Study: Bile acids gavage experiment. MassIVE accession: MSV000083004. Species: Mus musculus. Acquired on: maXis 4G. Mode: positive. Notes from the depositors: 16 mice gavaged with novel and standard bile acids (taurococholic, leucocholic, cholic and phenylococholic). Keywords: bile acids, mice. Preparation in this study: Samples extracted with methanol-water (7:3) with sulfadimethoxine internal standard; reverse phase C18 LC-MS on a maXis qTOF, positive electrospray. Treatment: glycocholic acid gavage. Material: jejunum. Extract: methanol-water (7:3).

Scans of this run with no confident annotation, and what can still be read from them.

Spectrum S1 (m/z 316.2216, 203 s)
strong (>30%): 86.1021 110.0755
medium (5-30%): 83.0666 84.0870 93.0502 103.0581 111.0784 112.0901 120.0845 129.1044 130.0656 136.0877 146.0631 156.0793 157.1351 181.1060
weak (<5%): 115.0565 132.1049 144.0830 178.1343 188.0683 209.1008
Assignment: Ion formula probably C15H30N3O4+. This scan alone may not settle the call. Much of the strong signal is not assigned to this ion.

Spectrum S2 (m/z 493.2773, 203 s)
strong (>30%): 155.1199 265.0857 [C17H13O3+] 493.2796 [precursor]
medium (5-30%): 84.0864 86.1031 98.1010 100.0802 110.0767 119.0529 120.0600 120.0848 129.1051 129.1415 130.0527 136.0783 169.1346 [C9H17N2O+] 178.0335 199.0732 212.1752 [C11H22N3O+] 214.1919 [C11H24N3O+] 215.1406 [C10H19N2O3+] 219.0583 229.1548 [C11H21N2O3+] 229.2033 [C11H25N4O+] 251.0699 [C16H11O3+] 253.0861 [C16H13O3+] 266.0889 322.1450 [C20H20NO3+ (C8H17N3O lost)] 464.2535 [C27H34N3O4+ (CH3N lost)] 476.2575 [C28H34N3O4+ (NH3 lost)]
weak (<5%): 156.0801 201.1264 241.0808 366.1703 [C22H24NO4+ (C6H13N3 lost)] 419.1964 [C25H27N2O4+ (C3H10N2 lost)] 450.2378 [C26H32N3O4+ (C2H5N lost)]
Assignment: Ion C28H37N4O4+, likely [M+H]+ of C28H36N4O4; structure open. This scan alone may not settle the call.
Candidates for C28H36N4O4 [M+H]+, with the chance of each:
  O=C1C2c3cc(ccc3OC2c2ccc(O)cc2)C2CC(O)=NCCCN1CCCCNCCCN2: 0.28
  O=C1CC2NCCCNCCCCN(CCCN1)C(=O)C=Cc1ccc(O)c(c1)Oc1ccc2cc1: 0.10
  O=C1CC2NCCCNCCCCN(CCCN1)C(=O)C1c3c(cccc32)OC1c1ccc(O)cc1: 0.09
  O=C1CC2NCCCCNCCCN(CCCN1)C(=O)C1c3cc2ccc3OC1c1ccc(O)cc1: 0.05
  none of these: 0.48

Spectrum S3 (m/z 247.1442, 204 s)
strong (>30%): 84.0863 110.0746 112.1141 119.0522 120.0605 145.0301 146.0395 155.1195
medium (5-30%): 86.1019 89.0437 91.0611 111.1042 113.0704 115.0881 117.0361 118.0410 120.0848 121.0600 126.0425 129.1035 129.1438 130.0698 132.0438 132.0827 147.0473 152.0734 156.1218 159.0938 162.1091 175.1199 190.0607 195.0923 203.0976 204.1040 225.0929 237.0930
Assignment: Low-mass fragments fit 129.1035 C6H13N2O+, 113.0704 C5H9N2O+.

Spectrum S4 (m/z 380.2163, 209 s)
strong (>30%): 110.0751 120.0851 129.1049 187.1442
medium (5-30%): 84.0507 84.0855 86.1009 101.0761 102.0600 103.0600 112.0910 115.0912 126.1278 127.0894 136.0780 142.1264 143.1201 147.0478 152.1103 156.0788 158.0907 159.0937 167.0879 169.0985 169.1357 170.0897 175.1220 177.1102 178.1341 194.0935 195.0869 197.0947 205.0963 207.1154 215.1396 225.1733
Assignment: Ion formula probably C19H30N3O5+. Much of the strong signal is not assigned to this ion.

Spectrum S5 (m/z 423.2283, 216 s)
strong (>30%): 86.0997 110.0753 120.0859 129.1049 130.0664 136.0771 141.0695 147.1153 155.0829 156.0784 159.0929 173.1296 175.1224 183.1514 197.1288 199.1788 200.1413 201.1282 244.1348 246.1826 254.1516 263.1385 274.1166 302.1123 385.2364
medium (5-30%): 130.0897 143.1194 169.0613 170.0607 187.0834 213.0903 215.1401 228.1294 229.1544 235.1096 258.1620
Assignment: Low-mass fragments fit 141.0695 C11H9+, 130.0664 C9H8N+.

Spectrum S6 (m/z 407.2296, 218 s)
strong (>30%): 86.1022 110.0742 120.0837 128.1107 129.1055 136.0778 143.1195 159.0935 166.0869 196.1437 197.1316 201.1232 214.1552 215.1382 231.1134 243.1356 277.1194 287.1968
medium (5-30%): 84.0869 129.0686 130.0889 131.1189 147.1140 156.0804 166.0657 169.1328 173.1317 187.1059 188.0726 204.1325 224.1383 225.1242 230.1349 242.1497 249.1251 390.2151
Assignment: Ion formula probably C20H31N4O5+. This scan alone may not settle the call.

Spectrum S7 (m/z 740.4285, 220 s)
strong (>30%): 212.1040 [C9H14N3O3+] 325.1870 471.2533
medium (5-30%): 86.1026 120.0849 147.0781 169.1333 [C9H17N2O+] 183.1502 [C10H19N2O+] 197.1300 [C10H17N2O2+] 201.1238 [C9H17N2O3+] 211.1432 213.1613 [C11H21N2O2+] 214.1160 215.1376 226.1201 [C10H16N3O3+] 228.1344 [C10H18N3O3+] 229.1246 229.1573 [C14H19N3+•] 242.1452 244.1314 260.1606 [C11H22N3O4+] 270.1811 [C13H24N3O3+] 297.1941 326.1931 346.1824 382.2036 436.2513 [C16H34N7O7+] 454.2256 [C15H32N7O9+] 472.2608 [C17H38N5O10+] 473.2544 481.2781 584.3442 594.3597 740.4268 [precursor]
weak (<5%): 245.1145 577.3315 [C23H45N8O9+ (C10H13NO lost)]
Assignment: Ion C33H58N9O10+, likely [M+H]+ of C33H57N9O10; structure open.

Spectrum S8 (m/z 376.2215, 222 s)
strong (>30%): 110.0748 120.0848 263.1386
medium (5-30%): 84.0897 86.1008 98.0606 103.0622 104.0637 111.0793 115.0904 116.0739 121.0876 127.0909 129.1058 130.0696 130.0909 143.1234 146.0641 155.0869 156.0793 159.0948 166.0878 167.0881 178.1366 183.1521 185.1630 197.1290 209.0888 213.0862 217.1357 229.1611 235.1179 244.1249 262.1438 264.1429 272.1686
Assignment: Ion formula probably C20H30N3O4+. Much of the strong signal is not assigned to this ion.

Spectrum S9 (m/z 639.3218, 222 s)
strong (>30%): 263.1388 [C14H19N2O3+] 265.1528 293.1453 [C10H21N4O6+] 295.1656 [C15H23N2O4+] 313.1756 [C15H25N2O5+] 331.1849 [C10H27N4O8+] 341.1696 470.2244
medium (5-30%): 116.0743 120.0858 129.1060 185.0950 [C11H11N3+•] 187.1455 [C9H19N2O2+] 197.1291 [C10H17N2O2+] 199.1105 [C12H13N3+•] 201.1231 [C9H17N2O3+] 211.1447 [C11H19N2O2+] 215.1391 [C10H19N2O3+] 217.1369 218.1043 [C12H14N2O2+•] 227.1042 [C10H15N2O4+] 229.1532 231.0996 [C9H15N2O5+] 236.1104 245.1308 249.1163 [C17H15NO+•] 251.1392 [C13H19N2O3+] 261.1244 [C14H17N2O3+] 264.1417 277.1187 [C14H17N2O4+] 279.1327 323.1624 [C16H23N2O5+] 358.1923 359.1773 [C11H27N4O9+] 440.2146 [C18H34NO11+ (C12H13N3 lost)] 585.2897 [C27H43N3O11+•]
Assignment: Ion C30H47N4O11+, likely [M+H]+ of C30H46N4O11; structure open.
Candidates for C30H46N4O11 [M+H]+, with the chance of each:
  CC(C)CC(NC(=O)C(NCC(=O)C(O)C(O)C(O)CO)C(C)O)C(=O)NC(Cc1ccccc1)C(=O)N1CCCC1C(=O)O (in silico): 0.09
  CCC(C)C(NC(=O)C(NCC(=O)C(O)C(O)C(O)CO)C(C)O)C(=O)NC(Cc1ccccc1)C(=O)N1CCCC1C(=O)O (in silico): 0.09
  none of these: 0.82

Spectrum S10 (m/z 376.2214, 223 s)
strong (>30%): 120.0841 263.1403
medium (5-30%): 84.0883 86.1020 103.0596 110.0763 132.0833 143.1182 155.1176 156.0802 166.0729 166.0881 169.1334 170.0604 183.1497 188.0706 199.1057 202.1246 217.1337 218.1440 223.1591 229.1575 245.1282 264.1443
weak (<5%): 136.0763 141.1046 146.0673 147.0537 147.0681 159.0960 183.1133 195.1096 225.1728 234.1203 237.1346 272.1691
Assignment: Ion formula probably C20H30N3O4+.

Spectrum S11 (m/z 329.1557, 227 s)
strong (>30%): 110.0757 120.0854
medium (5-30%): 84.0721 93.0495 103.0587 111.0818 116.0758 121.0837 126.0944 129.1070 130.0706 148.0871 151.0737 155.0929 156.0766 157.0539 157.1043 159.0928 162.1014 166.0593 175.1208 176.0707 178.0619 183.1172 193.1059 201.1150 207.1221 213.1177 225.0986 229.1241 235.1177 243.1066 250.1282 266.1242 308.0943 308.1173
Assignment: Low-mass fragments fit 156.0766 C6H10N3O2+, 155.0929 C6H11N4O+, 148.0871 C8H10N3+.

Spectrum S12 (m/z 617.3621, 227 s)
strong (>30%): 177.0566 244.1290 [C10H18N3O4+]
medium (5-30%): 120.0850 145.0298 147.0790 [C8H9N3+•] 159.0941 178.0594 226.1205 227.1027 [C10H15N2O4+] 233.1635 245.0936 [C13H13N2O3+] 245.1318 261.1588 357.2128 [C16H29N4O5+] 441.1901 [C25H29O7+ (C6H20N6 lost)]
weak (<5%): 215.1414 262.1155 [C8H16N5O5+] 329.2171 [C10H29N6O6+]
Assignment: Ion C31H49N6O7+, likely [M+H]+ of C31H48N6O7; structure open. Class: Polypeptides.

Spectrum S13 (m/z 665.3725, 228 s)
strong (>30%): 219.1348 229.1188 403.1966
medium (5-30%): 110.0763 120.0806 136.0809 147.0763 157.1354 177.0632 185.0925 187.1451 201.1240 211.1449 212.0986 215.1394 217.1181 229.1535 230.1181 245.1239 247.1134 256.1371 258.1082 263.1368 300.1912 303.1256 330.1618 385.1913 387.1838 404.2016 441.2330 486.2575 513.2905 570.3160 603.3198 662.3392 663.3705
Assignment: Low-mass fragments fit 147.0763 C5H11N2O3+, 120.0806 C8H10N+.

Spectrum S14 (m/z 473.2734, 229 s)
strong (>30%): 215.1401 [C10H19N2O3+] 229.1547 [C11H21N2O3+]
medium (5-30%): 86.1014 116.0747 120.0844 129.1045 136.0794 143.1193 169.1381 175.1214 183.1516 185.1681 187.1463 197.1329 [C15H17+] 200.1413 201.1225 211.1453 [C11H19N2O2+] 217.1385 227.1734 228.1351 [C10H18N3O3+] 230.1593 242.1498 [C11H20N3O3+] 243.1336 [C11H19N2O4+] 245.1176 [C15H17O3+] 245.1832 261.1581 263.1394 [C14H19N2O3+] 360.1913 [C19H26N3O4+ (C6H11NO lost)] 428.2569 [C24H34N3O4+ (CH3NO lost)]
weak (<5%): 110.0758 155.0870 177.0558 [C10H9O3+] 183.1158 199.1796 231.1131 [C13H15N2O2+] 429.2672
Assignment: Ion formula probably C25H37N4O5+.

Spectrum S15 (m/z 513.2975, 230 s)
strong (>30%): 171.1149 370.2726 388.2844 [C24H38NO3+ (C2H7NO3S lost)] 495.2882 [C26H43N2O5S+ (H2O lost)] 513.2972 [precursor]
medium (5-30%): 86.1005 110.0750 116.0734 120.0849 [C5H14NS+] 126.0258 [C5H6N2S+•] 136.0791 [C5H14NOS+] 143.1201 147.1155 159.0899 159.1227 169.1004 173.1321 [C13H17+] 175.1187 183.1488 [C10H19N2O+] 185.1317 197.1319 [C15H17+] 199.1798 [C11H23N2O+] 201.1190 208.0660 [C10H12N2OS+•] 229.1549 [C11H21N2O3+] 239.1772 [C13H23N2O2+] 284.1965 285.2018 335.2345 [C19H31N2O3+ (C7H14O3S lost)] 352.2635 [C24H34NO+ (C2H11NO5S lost)] 371.2759 389.2882 496.2907
weak (<5%): 157.1340 [C8H17N2O+] 213.1236 [C10H17N2O3+] 215.1104 [C11H19O2S+]
Assignment: Ion formula probably C26H45N2O6S+.

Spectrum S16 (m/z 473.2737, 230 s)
strong (>30%): 215.1384 [C10H19N2O3+] 229.1545 [C11H21N2O3+]
medium (5-30%): 86.1020 110.0765 116.0741 120.0842 129.1054 143.1194 159.0947 169.1333 [C9H17N2O+] 173.1297 [C8H17N2O2+] 175.1209 177.0555 [C10H9O3+] 183.1163 [C14H15+] 183.1487 [C10H19N2O+] 185.1657 [C10H21N2O+] 187.1461 197.1310 199.1784 200.1388 [C9H18N3O2+] 201.1246 [C9H17N2O3+] 211.1468 213.1601 [C11H21N2O2+] 214.1577 217.1370 228.1327 229.1193 [C10H17N2O4+] 230.1610 233.1633 242.1507 [C11H20N3O3+] 245.1079 [C17H13N2+] 245.1310 245.1848 263.1376 360.1933 [C19H26N3O4+ (C6H11NO lost)] 428.2603
Assignment: Ion formula probably C25H37N4O5+.
